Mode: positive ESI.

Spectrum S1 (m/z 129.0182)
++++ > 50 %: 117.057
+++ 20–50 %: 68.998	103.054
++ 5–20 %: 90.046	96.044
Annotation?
Best ion formula, uncertain: C5H5O4+. This scan alone may not settle the call. Some main peaks are unassigned, so the spectrum may be mixed. Elutes at 0.4 min.

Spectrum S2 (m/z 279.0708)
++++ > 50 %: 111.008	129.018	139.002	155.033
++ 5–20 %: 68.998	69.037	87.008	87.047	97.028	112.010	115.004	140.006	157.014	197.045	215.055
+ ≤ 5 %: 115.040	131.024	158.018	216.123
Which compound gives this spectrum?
Likely formula C10H14O9 ([M+H]+, ion C10H15O9+). Class: Carboxylic acids and derivatives. Elutes at 0.4 min.
Annotated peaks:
  68.998: C3HO2+
  87.008: C3H3O3+
  97.028: C5H5O2+
  111.008: C5H3O3+
  129.018: C5H5O4+
  155.033: C7H7O4+
  197.045: C9H9O5+
  215.055: C9H11O6+

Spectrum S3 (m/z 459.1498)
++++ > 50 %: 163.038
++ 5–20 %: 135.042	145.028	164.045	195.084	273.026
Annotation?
Best ion formula, uncertain: C20H27O12+. Elutes at 2.0 min.
Annotated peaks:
  145.028: C9H5O2+
  163.038: C9H7O3+
Ranked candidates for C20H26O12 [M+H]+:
  CC(=O)OCC(COC(=O)C=Cc1ccc(O)c(O)c1)OC1OC(CO)C(O)C(O)C1O, p=0.13
  CC(=O)Oc1ccc(C=CC(=O)OCC(O)COC2OC(CO)C(O)C(O)C2O)cc1O, p=0.07
  CC(=O)Oc1cc(C=CC(=O)OCC(O)COC2OC(CO)C(O)C(O)C2O)ccc1O, p=0.04
  COC(=O)CC(CO)OC1OC(COC(=O)C=Cc2ccc(O)c(O)c2)C(O)C(O)C1O, p=0.03
  none of these, p=0.73

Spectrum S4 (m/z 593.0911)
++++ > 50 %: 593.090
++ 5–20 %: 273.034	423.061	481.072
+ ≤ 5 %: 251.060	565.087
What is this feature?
The ion is C27H22NaO14+. Another ion of the same compound would help confirm this. Elutes at 3.4 min.

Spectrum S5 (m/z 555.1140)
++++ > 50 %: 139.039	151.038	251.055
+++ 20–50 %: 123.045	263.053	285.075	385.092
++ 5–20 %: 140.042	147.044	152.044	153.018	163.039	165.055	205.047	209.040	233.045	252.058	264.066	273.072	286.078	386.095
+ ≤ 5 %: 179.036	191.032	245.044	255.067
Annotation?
Fragments with one fitting formula: 139.039 C7H7O3+, 123.045 C7H7O2+. No formula scored well. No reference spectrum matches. Elutes at 3.8 min.

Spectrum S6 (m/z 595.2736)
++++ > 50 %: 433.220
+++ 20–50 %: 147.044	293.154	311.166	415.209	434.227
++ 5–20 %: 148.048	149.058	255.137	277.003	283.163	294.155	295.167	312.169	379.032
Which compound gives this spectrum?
Losses from the precursor: C6H10O5 to 433.220, C6H12O6 to 415.209. No formula scored well. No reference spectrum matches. Elutes at 4.4 min.

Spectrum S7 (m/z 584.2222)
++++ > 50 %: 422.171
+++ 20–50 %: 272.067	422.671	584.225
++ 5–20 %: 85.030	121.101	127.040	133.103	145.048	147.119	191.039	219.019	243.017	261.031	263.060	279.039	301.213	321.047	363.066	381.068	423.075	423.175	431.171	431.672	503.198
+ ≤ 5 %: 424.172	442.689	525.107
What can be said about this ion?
Losses from the precursor: C6H10O5 to 422.171. Fragments with one fitting formula: 121.101 C9H13+. No formula scored well. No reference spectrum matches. Elutes at 4.4 min.

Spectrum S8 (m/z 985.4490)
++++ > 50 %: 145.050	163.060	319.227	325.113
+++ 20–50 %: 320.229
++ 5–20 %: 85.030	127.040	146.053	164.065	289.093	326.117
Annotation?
Tentatively CC1(C(=O)OC2OC(CO)C(O)C(O)C2O)CCCC2(C)C3CCC4(OC5OC(CO)C(O)C(OC6OC(CO)C(O)C(O)C6O)C5OC5OC(CO)C(O)C(O)C5O)CC3(CCC12)CC4(C)O or a related isomer (C44H72O24, [M+H]+). Elutes at 4.5 min.
Annotated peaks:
  127.040: C6H7O3+
  145.050: C6H9O4+
  163.060: C6H11O5+
  289.093: C12H17O8+
  319.227: C20H31O3+
  325.113: C12H21O10+
Ranked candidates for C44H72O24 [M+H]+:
  CC1(C(=O)OC2OC(CO)C(O)C(O)C2O)CCCC2(C)C3CCC4(OC5OC(CO)C(O)C(OC6OC(CO)C(O)C(O)C6O)C5OC5OC(CO)C(O)C(O)C5O)CC3(CCC12)CC4(C)O, p=0.53
  none of these, p=0.47

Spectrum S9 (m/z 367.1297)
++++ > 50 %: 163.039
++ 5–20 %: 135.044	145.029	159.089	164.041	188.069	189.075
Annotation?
[M+H]+ of C20H18N2O5, probably N-Caffeoyltryptophan, O=C(C=Cc1ccc(O)c(O)c1)NC(Cc1c[nH]c2ccccc12)C(=O)O. Class: Carboxylic acids and derivatives. Elutes at 4.5 min.
Annotated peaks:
  135.044: C8H7O2+
  163.039: C9H7O3+ caffeoyl acylium
Ranked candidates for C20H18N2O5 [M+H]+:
  N-Caffeoyltryptophan, O=C(C=Cc1ccc(O)c(O)c1)NC(Cc1c[nH]c2ccccc12)C(=O)O, p=0.78
  NC(Cc1c[nH]c2ccccc12)C(=O)OC(=O)C=Cc1ccc(O)c(O)c1, p=0.03
  none of these, p=0.19

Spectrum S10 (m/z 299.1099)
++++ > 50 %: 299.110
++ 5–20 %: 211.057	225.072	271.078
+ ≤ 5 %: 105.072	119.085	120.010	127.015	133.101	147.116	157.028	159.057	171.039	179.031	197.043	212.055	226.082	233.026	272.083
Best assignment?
[M+Na]+ of C12H20O7, probably Triethyl citrate, CCOC(=O)CC(O)(CC(=O)OCC)C(=O)OCC. Class: Carboxylic acids and derivatives. Elutes at 4.8 min.
Annotated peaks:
  119.085: C9H11+
  133.101: C10H13+
  147.116: C11H15+
  179.031: C7H8NaO4+
  211.057: C8H12NaO5+
  271.078: C10H16NaO7+
  299.110: precursor
Ranked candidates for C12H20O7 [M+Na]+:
  Triethyl citrate, CCOC(=O)CC(O)(CC(=O)OCC)C(=O)OCC, p=0.88
  none of these, p=0.12

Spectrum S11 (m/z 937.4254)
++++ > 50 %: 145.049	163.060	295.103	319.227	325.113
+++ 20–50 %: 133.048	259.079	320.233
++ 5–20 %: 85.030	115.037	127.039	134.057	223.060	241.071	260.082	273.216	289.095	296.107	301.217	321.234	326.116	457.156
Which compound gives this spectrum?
Tentatively C=C1CC23CCC4C(C)(C(=O)OC5OC(CO)C(O)C(O)C5O)CCCC4(C)C2CCC1(OC1OC(CO)C(O)C(OC2OCC(O)C(O)C2O)C1OC1OC(CO)C(O)C(O)C1O)C3 or a related isomer (C43H68O22, [M+H]+). Class: Prenol lipids. Elutes at 4.9 min.
Annotated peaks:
  127.039: C6H7O3+
  145.049: C6H9O4+
  163.060: C6H11O5+
  223.060: C11H11O5+
  241.071: C11H13O6+
  295.103: C11H19O9+
  301.217: C20H29O2+
  319.227: C20H31O3+
  325.113: C12H21O10+
  457.156: C17H29O14+
Ranked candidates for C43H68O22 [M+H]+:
  C=C1CC23CCC4C(C)(C(=O)OC5OC(CO)C(O)C(O)C5O)CCCC4(C)C2CC(OC2OC(CO)C(O)C(OC4OC(CO)C(O)C(O)C4O)C2OC2OCC(O)C(O)C2O)C1C3, p=0.09
  C=C1CC23CCC4C(C)(C(=O)OC5OC(CO)C(O)C(O)C5O)CCCC4(C)C2CCC1(OC1OC(CO)C(O)C(OC2OC(CO)C(O)C(O)C2O)C1OC1OCC(O)C(O)C1O)C3, p=0.08
  C=C1CC23CCC4C(C)(C(=O)OC5OC(CO)C(O)C(O)C5O)CCCC4(C)C2CCC1(OC1OC(CO)C(O)C(OC2OCC(O)C(O)C2O)C1OC1OC(CO)C(O)C(O)C1O)C3, p=0.05
  C=C1CC23CCC4C(C)(C(=O)OC5OC(COC6OCC(O)C(O)C6O)C(O)C(O)C5O)CCCC4(C)C2CCC1(OC1OC(CO)C(O)C(O)C1OC1OC(CO)C(O)C(O)C1O)C3, p=0.04
  C=C1CC23CCC4C(C)(C(=O)OC5OC(CO)C(O)C(OC6OC(CO)C(O)C(O)C6O)C5OC5OCC(O)C(O)C5O)CCCC4(C)C2CCC1(OC1OC(CO)C(O)C(O)C1O)C3, p=0.03
  none of these, p=0.71

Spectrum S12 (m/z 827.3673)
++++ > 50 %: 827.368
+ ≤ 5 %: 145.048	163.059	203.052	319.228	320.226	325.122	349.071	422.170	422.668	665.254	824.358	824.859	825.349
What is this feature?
Best ion formula, uncertain: C38H60NaO18+. This scan alone may not settle the call. Elutes at 5.3 min.

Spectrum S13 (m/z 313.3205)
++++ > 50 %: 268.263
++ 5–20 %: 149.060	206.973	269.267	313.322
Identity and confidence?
[M+H]+ of C19H40N2O; probably N-[3-(dimethylamino)propyl]tetradecanamide, CCCCCCCCCCCCCC(=O)NCCCN(C)C or a near isomer. Class: Fatty Acyls. Elutes at 6.5 min.
Annotated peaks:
  268.263: C17H34NO+
  313.322: precursor
Ranked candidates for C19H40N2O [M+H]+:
  N-[3-(dimethylamino)propyl]tetradecanamide, CCCCCCCCCCCCCC(=O)NCCCN(C)C, p=0.80
  none of these, p=0.20

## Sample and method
Source given for the study: food metagenome
Mass spectrometer: maXis
Study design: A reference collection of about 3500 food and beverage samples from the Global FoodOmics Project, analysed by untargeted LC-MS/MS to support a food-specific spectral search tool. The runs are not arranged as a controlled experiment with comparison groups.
Material: food and beverage
Extract: ethanol
Method: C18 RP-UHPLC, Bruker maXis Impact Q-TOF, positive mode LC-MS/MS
Data set: Global Foodomics dataset 3500
Keywords: food
